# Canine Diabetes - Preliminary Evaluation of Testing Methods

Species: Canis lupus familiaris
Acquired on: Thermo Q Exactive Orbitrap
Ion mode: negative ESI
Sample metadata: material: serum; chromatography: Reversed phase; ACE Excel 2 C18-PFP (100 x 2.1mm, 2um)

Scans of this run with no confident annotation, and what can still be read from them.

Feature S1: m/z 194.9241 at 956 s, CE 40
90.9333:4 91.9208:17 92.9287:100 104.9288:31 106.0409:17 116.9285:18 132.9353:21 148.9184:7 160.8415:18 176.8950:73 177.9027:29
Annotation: Likely inorganic or metal-containing ion. Confidence 0.80.

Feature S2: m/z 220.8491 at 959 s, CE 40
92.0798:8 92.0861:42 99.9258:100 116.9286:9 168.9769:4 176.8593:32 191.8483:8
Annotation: Likely inorganic or metal-containing ion. Confidence 0.80.

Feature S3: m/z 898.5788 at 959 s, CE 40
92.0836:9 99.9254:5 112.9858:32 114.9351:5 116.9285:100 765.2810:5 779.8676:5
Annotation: Ion formula probably C46H86NNaO12P-. Another ion of the same compound would help confirm this. Much of the strong signal is not assigned to this ion.

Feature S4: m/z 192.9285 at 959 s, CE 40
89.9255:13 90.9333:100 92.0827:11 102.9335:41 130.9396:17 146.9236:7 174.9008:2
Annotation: Likely inorganic or metal-containing ion. Confidence 0.80.

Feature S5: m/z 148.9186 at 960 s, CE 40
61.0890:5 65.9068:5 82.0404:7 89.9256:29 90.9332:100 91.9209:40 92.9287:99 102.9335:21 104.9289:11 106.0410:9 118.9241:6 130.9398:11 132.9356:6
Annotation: Likely inorganic or metal-containing ion. Confidence 0.80.

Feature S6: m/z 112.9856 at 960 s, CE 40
68.9952:100[CF3- (loss of CO2)] 112.9856:4[C2F3O2- precursor]
Annotation: Likely Trifluoroacetic acid, O=C(O)C(F)(F)F (C2HF3O2, [M-H]-). Class: Carboxylic acids and derivatives. This scan alone may not settle the call. Confidence 0.77.
Chance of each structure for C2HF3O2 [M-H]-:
  Trifluoroacetic acid, O=C(O)C(F)(F)F (0.77)
  something else (0.23)

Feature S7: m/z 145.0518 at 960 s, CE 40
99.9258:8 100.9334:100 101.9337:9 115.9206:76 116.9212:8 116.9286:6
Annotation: Likely inorganic or metal-containing ion. Confidence 0.80. The spectrum may be mixed.

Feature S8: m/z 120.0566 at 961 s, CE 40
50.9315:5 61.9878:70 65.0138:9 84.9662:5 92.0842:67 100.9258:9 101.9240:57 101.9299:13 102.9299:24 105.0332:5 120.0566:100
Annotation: Likely inorganic or metal-containing ion. Confidence 0.80. The spectrum may be mixed.

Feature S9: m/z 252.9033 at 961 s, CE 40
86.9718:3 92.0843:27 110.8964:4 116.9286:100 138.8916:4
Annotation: Likely inorganic or metal-containing ion. Confidence 0.80.

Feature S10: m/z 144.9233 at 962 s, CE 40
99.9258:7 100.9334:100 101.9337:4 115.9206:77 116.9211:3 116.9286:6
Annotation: Likely inorganic or metal-containing ion. Confidence 0.80.

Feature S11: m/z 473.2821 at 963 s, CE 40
179.9723:4 205.1598:44[C14H21O-] 262.8916:4 457.2514:8[C27H38O4P- (loss of CH4)] 465.6563:4 473.2831:100[C28H42O4P- precursor]
Annotation: Ion C28H42O4P-, likely [M-H]- of C28H43O4P; structure open. This scan alone may not settle the call. Confidence 0.92.
Chance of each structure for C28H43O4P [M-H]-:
  bis(2,4-ditert-butylphenyl) hydrogen phosphate, CC(C)(C)c1ccc(OP(=O)(O)Oc2ccc(C(C)(C)C)cc2C(C)(C)C)c(C(C)(C)C)c1 (0.39)
  bis(3,5-ditert-butyl-4-hydroxyphenyl)phosphinic acid, CC(C)(C)c1cc(P(=O)(O)c2cc(C(C)(C)C)c(O)c(C(C)(C)C)c2)cc(C(C)(C)C)c1O (0.10)
  bis(3,5-ditert-butylphenyl) hydrogen phosphate, CC(C)(C)c1cc(OP(=O)(O)Oc2cc(C(C)(C)C)cc(C(C)(C)C)c2)cc(C(C)(C)C)c1 (0.04)
  something else (0.47)

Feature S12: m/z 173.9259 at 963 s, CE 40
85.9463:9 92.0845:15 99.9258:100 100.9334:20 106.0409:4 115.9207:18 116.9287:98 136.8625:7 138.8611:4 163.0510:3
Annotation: Likely inorganic or metal-containing ion. Confidence 0.80.

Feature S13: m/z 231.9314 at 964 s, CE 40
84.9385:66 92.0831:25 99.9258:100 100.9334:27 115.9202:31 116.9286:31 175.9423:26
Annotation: Likely inorganic or metal-containing ion. Confidence 0.80.

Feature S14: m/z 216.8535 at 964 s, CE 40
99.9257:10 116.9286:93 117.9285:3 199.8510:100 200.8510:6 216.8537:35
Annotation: Likely inorganic or metal-containing ion. Confidence 0.80.

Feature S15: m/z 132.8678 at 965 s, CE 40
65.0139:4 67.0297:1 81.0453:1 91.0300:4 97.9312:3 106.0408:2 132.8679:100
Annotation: Unknown.

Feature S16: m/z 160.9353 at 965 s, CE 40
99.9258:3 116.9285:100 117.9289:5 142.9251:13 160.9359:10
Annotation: Likely inorganic or metal-containing ion. Confidence 0.80.

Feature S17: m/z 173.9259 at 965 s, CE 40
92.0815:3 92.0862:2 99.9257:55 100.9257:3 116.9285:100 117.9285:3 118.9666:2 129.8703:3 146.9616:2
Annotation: Likely inorganic or metal-containing ion. Confidence 0.80.

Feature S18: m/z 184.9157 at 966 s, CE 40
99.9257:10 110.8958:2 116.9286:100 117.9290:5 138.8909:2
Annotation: Likely inorganic or metal-containing ion. Confidence 0.80.

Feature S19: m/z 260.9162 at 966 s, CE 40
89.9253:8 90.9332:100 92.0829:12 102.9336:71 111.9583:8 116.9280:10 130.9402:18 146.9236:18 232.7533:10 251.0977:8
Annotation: Likely inorganic or metal-containing ion. Confidence 0.80.

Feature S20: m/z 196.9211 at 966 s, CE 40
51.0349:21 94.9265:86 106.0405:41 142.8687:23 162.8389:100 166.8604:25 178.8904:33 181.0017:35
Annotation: Likely inorganic or metal-containing ion. Confidence 0.80.

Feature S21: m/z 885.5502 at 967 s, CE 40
78.9586:100[O3P-] 126.9871:19 194.2038:20 269.8376:20 283.2650:37[C18H35O2-] 355.0719:23 885.5607:26
Annotation: Probably PI 38:4, C47H83O13P, as [M-H]-. This scan alone may not settle the call. Confidence 0.76.

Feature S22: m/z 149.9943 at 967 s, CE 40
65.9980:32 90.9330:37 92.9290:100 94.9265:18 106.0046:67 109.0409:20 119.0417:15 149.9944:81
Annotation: Likely inorganic or metal-containing ion. Confidence 0.80.

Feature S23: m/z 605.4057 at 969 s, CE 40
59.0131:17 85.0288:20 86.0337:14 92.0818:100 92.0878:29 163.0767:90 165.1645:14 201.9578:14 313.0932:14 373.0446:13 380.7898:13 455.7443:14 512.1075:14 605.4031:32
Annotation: Ion formula probably C35H57O8-. Much of the strong signal is not assigned to this ion.

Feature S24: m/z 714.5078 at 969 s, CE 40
91.0246:16 120.1520:16 255.2330:30[C16H31O2-] 260.7423:18 279.2338:100[C18H31O2-] 325.1256:19 387.0251:20 454.1755:20
Annotation: Probably PE 34:2, C39H74NO8P, as [M-H]-. Confidence 0.82.

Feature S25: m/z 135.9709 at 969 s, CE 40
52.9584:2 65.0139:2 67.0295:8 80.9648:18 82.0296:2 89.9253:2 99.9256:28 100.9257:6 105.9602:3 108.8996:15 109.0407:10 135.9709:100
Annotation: Ion C2H2NO4S-, likely [M-H]- of C2H3NO4S; structure open.
